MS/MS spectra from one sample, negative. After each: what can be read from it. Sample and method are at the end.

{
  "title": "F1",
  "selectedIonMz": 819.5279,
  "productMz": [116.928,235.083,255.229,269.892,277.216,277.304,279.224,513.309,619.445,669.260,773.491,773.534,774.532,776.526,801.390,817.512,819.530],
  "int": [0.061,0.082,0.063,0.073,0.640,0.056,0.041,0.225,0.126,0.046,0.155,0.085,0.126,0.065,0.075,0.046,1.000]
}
Losses from the precursor: HNCO to 776.526, C2H6O to 773.491. No formula scored well. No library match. Elutes at 680 s. Collision energy 10.

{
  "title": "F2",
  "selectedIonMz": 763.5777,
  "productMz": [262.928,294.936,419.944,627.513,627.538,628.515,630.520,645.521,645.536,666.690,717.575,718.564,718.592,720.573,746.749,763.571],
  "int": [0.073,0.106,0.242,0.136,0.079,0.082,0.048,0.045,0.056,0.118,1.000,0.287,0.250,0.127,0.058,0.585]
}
Losses from the precursor: HNCO to 720.573, CH2O2 to 717.575. No formula scored well. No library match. Elutes at 691 s. Collision energy 10.

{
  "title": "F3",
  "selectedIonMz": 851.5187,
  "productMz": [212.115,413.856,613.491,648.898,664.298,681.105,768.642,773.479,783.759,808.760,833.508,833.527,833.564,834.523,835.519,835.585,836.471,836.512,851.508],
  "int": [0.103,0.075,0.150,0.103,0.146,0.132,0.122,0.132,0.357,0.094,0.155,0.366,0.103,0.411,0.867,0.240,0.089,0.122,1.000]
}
No formula scored well. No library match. The spectrum may be mixed. Elutes at 692 s. Collision energy 10.

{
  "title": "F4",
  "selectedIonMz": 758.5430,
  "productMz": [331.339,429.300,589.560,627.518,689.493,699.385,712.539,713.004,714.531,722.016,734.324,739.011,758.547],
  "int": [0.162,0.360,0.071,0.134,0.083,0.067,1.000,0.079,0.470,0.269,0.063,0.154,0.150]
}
Losses from the precursor: CH2O2 to 712.539. Ranked ion formulas (unconfirmed): C45H77NO6P-, score 0.26. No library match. Elutes at 693 s. Collision energy 10.

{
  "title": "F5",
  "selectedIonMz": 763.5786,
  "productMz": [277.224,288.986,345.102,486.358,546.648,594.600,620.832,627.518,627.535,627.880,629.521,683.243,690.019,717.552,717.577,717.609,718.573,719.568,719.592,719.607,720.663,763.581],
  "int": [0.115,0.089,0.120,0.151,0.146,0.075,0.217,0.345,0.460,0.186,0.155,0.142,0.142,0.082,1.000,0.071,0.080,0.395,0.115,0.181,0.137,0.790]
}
Losses from the precursor: CO2 to 719.592, CH2O2 to 717.577. No formula scored well. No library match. Elutes at 675 s. Collision energy 10.

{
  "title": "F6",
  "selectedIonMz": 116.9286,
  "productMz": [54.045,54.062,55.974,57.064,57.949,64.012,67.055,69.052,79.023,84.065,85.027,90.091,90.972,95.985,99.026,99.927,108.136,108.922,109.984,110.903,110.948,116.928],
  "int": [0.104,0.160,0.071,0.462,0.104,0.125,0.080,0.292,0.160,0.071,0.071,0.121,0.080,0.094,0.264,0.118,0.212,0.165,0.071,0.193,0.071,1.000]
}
No formula scored well. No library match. Elutes at 657 s. Collision energy 10.

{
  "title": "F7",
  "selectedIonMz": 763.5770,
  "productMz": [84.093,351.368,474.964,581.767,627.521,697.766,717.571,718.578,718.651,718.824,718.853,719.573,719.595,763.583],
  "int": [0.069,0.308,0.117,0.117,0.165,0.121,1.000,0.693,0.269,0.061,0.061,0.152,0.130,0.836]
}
Ion formula probably C42H84O9P-. This scan alone may not settle the call. Elutes at 699 s. Collision energy 10.

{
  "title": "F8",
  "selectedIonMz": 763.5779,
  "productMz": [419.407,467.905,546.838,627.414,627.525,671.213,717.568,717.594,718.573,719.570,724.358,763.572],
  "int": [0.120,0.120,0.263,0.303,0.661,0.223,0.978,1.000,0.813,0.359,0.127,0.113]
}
Ion formula probably C42H84O9P-. This scan alone may not settle the call. Elutes at 700 s. Collision energy 10.

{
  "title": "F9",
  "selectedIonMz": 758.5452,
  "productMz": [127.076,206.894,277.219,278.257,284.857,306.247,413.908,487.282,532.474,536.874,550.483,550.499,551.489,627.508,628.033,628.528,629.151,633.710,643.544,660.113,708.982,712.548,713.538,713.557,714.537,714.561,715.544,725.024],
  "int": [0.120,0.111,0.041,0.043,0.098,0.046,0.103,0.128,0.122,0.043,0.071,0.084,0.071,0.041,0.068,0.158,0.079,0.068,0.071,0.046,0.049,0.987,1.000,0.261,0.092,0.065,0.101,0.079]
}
Losses from the precursor: HNCO to 715.544. No formula scored well. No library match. Elutes at 685 s. Collision energy 10.

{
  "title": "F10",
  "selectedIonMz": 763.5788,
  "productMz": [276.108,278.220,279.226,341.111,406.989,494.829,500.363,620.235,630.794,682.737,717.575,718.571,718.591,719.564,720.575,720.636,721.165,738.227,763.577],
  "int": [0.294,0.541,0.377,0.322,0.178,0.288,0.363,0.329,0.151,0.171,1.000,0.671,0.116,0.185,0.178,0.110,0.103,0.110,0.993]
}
Losses from the precursor: HNCO to 720.575, CH2O2 to 717.575. No formula scored well. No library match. Elutes at 680 s. Collision energy 10.

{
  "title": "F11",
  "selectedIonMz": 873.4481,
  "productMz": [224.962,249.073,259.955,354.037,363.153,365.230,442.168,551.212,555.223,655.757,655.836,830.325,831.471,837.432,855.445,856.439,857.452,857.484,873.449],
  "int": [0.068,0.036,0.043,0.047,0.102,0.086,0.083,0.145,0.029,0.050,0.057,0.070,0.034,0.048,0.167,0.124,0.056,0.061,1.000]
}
Losses from the precursor: H2O to 855.445, 2 H2O to 837.432. No formula scored well. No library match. Elutes at 668 s. Collision energy 10.

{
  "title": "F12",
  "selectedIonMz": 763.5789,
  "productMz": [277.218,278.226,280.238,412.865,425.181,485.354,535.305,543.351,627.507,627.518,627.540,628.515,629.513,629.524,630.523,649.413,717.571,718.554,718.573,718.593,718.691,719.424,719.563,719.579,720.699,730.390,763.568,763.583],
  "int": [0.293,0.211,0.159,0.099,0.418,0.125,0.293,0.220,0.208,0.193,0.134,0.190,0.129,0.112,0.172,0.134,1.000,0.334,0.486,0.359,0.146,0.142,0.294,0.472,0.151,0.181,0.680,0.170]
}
Ion formula probably C42H84O9P-. Elutes at 687 s. Collision energy 10.

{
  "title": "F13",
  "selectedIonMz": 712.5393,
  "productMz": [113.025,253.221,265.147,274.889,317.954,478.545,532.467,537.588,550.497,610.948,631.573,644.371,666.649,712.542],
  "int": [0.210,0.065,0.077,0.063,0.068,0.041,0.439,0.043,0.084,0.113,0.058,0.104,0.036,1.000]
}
Ranked ion formulas (unconfirmed): C37H80NO7P2-, score 0.15. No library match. Elutes at 687 s. Collision energy 10.

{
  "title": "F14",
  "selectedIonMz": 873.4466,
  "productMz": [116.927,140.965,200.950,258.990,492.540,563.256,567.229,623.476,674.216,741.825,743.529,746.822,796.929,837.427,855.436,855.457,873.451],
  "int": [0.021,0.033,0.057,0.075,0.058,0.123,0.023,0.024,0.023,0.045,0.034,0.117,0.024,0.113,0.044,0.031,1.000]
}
Losses from the precursor: H2O to 855.436, 2 H2O to 837.427. No formula scored well. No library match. Elutes at 672 s. Collision energy 10.

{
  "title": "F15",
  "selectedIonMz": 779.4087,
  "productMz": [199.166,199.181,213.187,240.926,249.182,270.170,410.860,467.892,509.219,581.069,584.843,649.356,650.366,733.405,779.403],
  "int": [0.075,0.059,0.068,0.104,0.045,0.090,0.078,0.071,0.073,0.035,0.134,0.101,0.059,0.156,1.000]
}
Losses from the precursor: CH2O2 to 733.405, C5H7NO3 to 650.366. No formula scored well. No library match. Elutes at 672 s. Collision energy 10.

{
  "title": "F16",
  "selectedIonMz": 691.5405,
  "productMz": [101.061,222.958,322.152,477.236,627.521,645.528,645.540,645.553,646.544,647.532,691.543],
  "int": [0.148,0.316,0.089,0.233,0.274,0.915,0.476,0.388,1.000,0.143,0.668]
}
Losses from the precursor: CH2O2 to 645.540. No formula scored well. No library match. Elutes at 664 s. Collision energy 10.

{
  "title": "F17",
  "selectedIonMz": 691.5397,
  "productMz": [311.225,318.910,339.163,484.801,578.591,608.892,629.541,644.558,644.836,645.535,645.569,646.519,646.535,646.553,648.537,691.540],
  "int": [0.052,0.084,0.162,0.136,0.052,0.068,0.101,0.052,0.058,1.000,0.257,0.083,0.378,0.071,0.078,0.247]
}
Losses from the precursor: CH2O2 to 645.535. Ranked ion formulas (unconfirmed): C41H75N2O4S-, score 0.09. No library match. Elutes at 693 s. Collision energy 10.

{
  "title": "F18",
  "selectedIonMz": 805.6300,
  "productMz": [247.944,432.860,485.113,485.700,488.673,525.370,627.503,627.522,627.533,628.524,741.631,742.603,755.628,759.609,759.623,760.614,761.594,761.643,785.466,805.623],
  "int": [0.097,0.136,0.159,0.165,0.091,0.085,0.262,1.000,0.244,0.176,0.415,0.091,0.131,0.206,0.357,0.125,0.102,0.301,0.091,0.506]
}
Losses from the precursor: CO2 to 761.643, CH3NO to 760.614. No formula scored well. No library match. Elutes at 697 s. Collision energy 10.

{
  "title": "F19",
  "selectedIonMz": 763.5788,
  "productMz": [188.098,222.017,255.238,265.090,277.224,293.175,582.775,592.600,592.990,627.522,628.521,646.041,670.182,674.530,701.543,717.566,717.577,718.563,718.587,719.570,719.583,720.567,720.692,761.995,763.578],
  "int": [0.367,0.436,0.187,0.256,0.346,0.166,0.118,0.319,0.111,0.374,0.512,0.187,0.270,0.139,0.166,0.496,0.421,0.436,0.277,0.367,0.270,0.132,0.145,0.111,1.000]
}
Losses from the precursor: CH3NO to 718.563, CH2O2 to 717.577. No formula scored well. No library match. Elutes at 680 s. Collision energy 10.

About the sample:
Acquired on: Waters SYNAPT G2-S
